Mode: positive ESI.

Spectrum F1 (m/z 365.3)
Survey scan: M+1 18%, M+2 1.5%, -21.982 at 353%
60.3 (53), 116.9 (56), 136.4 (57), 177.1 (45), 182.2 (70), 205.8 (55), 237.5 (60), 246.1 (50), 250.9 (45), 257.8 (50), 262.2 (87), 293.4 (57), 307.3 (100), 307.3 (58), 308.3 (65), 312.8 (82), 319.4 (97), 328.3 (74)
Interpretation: The ion is C19H38N2NaO3+. This ion alone may not settle the call. RT 18.3 min. Collision energy 15.

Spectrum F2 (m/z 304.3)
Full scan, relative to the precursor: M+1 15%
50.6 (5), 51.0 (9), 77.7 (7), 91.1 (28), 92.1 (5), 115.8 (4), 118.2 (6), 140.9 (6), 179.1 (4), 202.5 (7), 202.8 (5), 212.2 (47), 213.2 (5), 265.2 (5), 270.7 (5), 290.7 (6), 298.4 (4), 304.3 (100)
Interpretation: Best ion formula, uncertain: C21H38N+. A better scan would help confirm this. RT 19.2 min. Collision energy 15.

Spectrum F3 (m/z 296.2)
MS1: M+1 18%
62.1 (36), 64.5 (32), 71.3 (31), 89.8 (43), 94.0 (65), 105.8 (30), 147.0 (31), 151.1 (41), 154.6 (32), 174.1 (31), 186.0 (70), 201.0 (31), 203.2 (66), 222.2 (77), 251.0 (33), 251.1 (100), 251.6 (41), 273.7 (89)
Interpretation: Likely multiply charged ion. This ion alone may not settle the call. RT 15.6 min. Collision energy 15.

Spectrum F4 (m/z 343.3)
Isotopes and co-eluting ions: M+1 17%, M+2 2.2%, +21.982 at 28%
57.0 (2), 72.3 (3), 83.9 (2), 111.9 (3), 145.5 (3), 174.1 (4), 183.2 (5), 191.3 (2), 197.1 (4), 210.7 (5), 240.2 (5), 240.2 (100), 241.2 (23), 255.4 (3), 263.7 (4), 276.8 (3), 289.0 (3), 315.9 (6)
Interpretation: The ion is C19H39N2O3+. A better scan would help confirm this. RT 18.3 min. Collision energy 15.

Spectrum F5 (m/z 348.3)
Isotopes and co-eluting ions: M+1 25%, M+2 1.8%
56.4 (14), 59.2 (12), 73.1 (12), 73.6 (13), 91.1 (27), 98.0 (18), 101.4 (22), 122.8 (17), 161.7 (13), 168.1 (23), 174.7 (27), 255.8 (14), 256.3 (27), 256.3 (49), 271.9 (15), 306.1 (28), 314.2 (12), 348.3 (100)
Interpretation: Best ion formula, uncertain: C23H42NO+. This spectrum alone may not be enough to confirm it. RT 22.1 min. Collision energy 15.

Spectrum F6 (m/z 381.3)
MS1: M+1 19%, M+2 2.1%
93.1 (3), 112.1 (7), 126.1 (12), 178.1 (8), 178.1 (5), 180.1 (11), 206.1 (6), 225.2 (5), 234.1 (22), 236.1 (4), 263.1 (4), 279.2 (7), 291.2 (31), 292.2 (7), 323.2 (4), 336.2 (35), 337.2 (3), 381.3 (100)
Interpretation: Ion C20H37N4O3+, likely [M+H]+ of C20H36N4O3; structure open. A better scan would help confirm this. RT 16.3 min. Collision energy 15.

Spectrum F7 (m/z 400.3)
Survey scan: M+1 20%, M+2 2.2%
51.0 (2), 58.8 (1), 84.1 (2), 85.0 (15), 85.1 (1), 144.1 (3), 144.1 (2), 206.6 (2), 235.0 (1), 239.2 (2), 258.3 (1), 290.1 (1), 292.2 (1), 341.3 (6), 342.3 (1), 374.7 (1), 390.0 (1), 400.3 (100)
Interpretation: Best ion formula, uncertain: C23H46NO4+. This spectrum alone may not be enough to confirm it. RT 20.4 min. Collision energy 15.

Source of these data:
MS platform: Waters SYNAPT G2-S
